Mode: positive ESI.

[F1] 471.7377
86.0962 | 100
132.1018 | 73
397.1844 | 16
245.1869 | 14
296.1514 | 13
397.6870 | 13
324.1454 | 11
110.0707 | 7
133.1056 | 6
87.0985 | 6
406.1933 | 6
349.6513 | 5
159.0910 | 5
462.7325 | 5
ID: Small ions: 159.0910 C10H11N2+, 132.1018 C6H14NO2+, 110.0707 C5H8N3+, 86.0962 C5H12N+. Elutes at 2.8 min.

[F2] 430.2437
430.2437 | 100 precursor
216.1220 | 64 C10H18NO4+
159.0652 | 19 C7H11O4+
115.0395 | 11 C5H7O3+
123.1143 | 9
102.0904 | 8 C5H12NO+
217.1237 | 5
242.1518 | 5
174.0749 | 4 C7H12NO4+
262.0218 | 4
224.0546 | 4 C10H10NO5+
132.0779 | 4
415.2633 | 4
176.0766 | 4
ID: Best ion formula, uncertain: C21H36NO8+. (p = 0.55). Elutes at 2.7 min.

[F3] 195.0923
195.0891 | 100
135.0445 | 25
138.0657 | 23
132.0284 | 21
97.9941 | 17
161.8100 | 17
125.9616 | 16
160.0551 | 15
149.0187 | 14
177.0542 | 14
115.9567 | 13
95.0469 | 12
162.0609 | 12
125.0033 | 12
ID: Losses from the precursor: H2O + NH3 to 160.0551. Elutes at 2.3 min.

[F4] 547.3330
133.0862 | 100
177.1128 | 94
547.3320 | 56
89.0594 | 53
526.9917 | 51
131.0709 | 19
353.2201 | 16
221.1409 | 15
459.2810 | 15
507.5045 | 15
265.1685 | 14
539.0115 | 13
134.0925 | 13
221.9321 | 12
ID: Likely dodecaethylene glycol, OCCOCCOCCOCCOCCOCCOCCOCCOCCOCCOCCOCCO (C24H50O13, [M+H]+). Elutes at 2.6 min.

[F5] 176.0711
130.0651 | 100 C9H8N+
176.0703 | 51 precursor
131.0672 | 17
92.9002 | 3
128.9568 | 3
104.9011 | 3
136.0200 | 3
79.0538 | 2
153.0217 | 2
122.1418 | 2
128.0473 | 2
151.9390 | 2
92.0519 | 2
ID: C10H10NO2+; most likely C10H9NO2 as [M+H]+. No structure assigned. This scan alone may not settle the call. (p = 0.91). Elutes at 2.8 min.

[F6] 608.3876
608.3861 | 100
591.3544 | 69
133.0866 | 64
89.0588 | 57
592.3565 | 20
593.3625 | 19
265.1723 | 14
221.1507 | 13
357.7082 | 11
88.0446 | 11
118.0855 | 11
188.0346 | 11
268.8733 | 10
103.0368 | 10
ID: Best ion formula, uncertain: C26H58NO14+. This scan alone may not settle the call. Elutes at 2.7 min.

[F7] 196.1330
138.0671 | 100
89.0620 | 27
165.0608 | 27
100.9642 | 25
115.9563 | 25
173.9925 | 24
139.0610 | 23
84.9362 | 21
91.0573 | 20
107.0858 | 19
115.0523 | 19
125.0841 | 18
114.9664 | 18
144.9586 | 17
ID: Composition C11H18NO2+; not identified further. Elutes at 2.5 min.

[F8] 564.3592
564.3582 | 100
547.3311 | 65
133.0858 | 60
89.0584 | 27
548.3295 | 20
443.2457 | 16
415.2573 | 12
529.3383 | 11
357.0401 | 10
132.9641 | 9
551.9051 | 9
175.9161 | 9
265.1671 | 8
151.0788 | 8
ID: Likely dodecaethylene glycol, OCCOCCOCCOCCOCCOCCOCCOCCOCCOCCOCCOCCO (C24H50O13, [M+NH4]+). Elutes at 2.6 min.

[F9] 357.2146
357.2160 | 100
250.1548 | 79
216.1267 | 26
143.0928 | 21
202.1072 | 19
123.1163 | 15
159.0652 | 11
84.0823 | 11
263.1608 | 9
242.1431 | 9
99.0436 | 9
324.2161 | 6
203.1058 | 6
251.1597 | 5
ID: Small ions: 143.0928 C5H11N4O+, 123.1163 C9H15+, 99.0436 C5H7O2+. Elutes at 2.8 min.

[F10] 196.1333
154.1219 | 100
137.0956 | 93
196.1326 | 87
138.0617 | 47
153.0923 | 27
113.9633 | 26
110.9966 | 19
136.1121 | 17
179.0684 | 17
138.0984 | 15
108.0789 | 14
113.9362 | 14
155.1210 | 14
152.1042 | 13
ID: Composition C11H18NO2+; not identified further. Elutes at 2.5 min.

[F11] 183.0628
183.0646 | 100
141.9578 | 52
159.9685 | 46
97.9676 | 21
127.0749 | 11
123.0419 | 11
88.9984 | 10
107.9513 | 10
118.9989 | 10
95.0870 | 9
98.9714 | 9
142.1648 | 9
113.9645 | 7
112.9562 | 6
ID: Likely inorganic or metal-containing ion. This scan alone may not settle the call. (p = 0.78). Elutes at 2.5 min.

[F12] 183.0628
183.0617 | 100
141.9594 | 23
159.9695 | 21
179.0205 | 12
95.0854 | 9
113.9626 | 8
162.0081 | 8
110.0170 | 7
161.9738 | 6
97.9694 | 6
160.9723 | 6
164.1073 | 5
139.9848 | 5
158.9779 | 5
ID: Best ion formula, uncertain: C7H12NaO4+. Elutes at 2.5 min.

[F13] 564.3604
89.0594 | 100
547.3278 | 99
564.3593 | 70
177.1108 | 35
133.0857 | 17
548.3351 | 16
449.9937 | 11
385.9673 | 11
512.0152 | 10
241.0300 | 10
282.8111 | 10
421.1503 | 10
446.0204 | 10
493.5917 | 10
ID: Composition C24H54NO13+; not identified further. This scan alone may not settle the call. Elutes at 2.6 min.

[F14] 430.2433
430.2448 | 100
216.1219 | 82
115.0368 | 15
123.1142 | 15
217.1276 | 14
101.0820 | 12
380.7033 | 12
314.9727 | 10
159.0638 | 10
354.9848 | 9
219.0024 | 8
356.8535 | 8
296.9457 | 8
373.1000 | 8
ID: Composition C21H36NO8+; not identified further. This scan alone may not settle the call. Elutes at 2.7 min.

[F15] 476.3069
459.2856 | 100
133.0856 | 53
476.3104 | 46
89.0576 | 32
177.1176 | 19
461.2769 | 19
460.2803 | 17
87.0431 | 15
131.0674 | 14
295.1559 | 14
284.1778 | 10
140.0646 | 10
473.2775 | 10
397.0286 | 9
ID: Best ion formula, uncertain: C20H46NO11+. Elutes at 2.3 min.

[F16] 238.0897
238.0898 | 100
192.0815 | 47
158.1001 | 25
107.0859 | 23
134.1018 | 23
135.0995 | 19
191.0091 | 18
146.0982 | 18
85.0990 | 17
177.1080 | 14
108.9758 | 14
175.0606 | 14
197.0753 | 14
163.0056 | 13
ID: Best ion formula, uncertain: C12H16NO2S+. Elutes at 2.9 min.

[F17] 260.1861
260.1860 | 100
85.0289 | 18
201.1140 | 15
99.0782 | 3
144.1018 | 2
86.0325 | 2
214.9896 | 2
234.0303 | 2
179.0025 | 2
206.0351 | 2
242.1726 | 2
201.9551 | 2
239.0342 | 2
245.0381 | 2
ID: Composition C13H26NO4+; not identified further. Elutes at 2.4 min.

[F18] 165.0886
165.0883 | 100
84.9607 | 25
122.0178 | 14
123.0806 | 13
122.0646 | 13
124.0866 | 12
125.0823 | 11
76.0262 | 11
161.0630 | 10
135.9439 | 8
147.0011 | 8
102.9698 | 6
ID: Composition C8H14NaO2+; not identified further. Another ion of the same compound would help confirm this. Elutes at 2.2 min.

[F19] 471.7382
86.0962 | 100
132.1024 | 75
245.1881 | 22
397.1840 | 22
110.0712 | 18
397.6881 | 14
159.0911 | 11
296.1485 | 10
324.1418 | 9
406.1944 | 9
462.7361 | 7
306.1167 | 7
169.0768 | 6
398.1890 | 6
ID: Small ions: 159.0911 C10H11N2+, 110.0712 C5H8N3+, 86.0962 C5H12N+. Elutes at 2.8 min.

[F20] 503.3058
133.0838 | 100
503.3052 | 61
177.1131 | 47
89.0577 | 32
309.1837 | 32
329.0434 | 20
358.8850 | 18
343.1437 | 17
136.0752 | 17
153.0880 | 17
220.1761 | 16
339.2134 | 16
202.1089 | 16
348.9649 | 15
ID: Best ion formula, uncertain: C22H47O12+. Much of the strong signal is not assigned to this ion. Elutes at 2.5 min.

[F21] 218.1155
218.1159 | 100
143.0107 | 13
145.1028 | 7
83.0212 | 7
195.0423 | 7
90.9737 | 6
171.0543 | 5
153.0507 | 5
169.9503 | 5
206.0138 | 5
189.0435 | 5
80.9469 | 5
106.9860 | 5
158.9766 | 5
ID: Best ion formula, uncertain: C11H17NNaO2+. Another ion of the same compound would help confirm this. Elutes at 2.5 min.

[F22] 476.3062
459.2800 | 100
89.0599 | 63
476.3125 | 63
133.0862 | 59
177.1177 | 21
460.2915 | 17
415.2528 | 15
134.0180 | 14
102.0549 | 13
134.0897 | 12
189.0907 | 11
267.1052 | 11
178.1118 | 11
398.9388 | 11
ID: Small ions: 102.0549 C4H8NO2+, 89.0599 C4H9O2+. Elutes at 2.4 min.

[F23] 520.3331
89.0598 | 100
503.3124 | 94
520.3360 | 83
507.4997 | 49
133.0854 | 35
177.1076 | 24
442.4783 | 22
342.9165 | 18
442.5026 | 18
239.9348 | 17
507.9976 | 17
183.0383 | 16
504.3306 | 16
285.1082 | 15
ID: Small ions: 133.0854 C6H13O3+, 89.0598 C4H9O2+. Elutes at 2.5 min.

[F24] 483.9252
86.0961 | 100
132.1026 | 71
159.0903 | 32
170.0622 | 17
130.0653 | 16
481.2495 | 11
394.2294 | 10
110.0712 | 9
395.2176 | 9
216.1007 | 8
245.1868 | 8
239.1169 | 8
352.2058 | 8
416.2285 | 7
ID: Small ions: 130.0653 C9H8N+, 110.0712 C5H8N3+, 86.0961 C5H12N+. Elutes at 2.6 min.

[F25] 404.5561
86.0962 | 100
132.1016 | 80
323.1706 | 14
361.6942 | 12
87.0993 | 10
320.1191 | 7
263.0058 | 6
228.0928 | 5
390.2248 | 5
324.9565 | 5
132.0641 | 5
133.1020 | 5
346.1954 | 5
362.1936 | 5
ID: Small ions: 132.1016 C6H14NO2+, 86.0962 C5H12N+. Elutes at 2.9 min.

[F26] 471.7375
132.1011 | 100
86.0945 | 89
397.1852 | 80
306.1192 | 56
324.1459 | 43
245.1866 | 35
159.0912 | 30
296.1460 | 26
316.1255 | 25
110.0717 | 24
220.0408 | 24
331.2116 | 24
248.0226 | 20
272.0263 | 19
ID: Small ions: 159.0912 C10H11N2+, 132.1011 C6H14NO2+. Elutes at 2.8 min.

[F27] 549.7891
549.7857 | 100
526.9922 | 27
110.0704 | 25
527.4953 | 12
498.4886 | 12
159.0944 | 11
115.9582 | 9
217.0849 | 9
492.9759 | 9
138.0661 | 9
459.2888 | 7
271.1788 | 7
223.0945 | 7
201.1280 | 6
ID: Small ions: 138.0661 C6H8N3O+, 110.0704 C5H8N3+. Elutes at 2.3 min.

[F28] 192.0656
146.0593 | 100 C9H8NO+
192.0635 | 41 precursor
174.0541 | 27 C10H8NO2+
94.0642 | 21 C6H8N+
150.0569 | 21
132.0446 | 11 C8H6NO+
147.0640 | 10
152.9621 | 6
119.0015 | 5
101.0000 | 5
151.0600 | 5
89.0425 | 4
93.0668 | 4
108.9839 | 4
ID: C10H10NO3+; most likely C10H9NO3 as [M+H]+. No structure assigned. This scan alone may not settle the call. (p = 0.76). Elutes at 2.9 min.
Candidates for C10H9NO3 [M+H]+, with the chance of each: (2-oxo-2,3-dihydro-1H-indol-3-yl)acetic acid, O=C(O)CC1C(O)=Nc2ccccc21 (12%); 2-oxo-1,2,3,4-tetrahydroquinoline-4-carboxylic acid, O=C(O)C1CC(O)=Nc2ccccc21 (5%); none of these (83%)

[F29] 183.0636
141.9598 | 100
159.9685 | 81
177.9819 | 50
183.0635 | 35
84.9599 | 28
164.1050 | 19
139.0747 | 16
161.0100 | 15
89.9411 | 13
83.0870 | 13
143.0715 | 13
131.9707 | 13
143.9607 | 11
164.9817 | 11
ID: Likely inorganic or metal-containing ion. This scan alone may not settle the call. (p = 0.63). Elutes at 2.6 min.

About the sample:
Species: Homo sapiens
Instrument: maXis 4G
Preparation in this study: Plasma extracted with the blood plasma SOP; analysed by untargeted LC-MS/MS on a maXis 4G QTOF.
Material: blood plasma
Clinical group: liver cirrhosis
Data set: Nobel twin study blood plasma
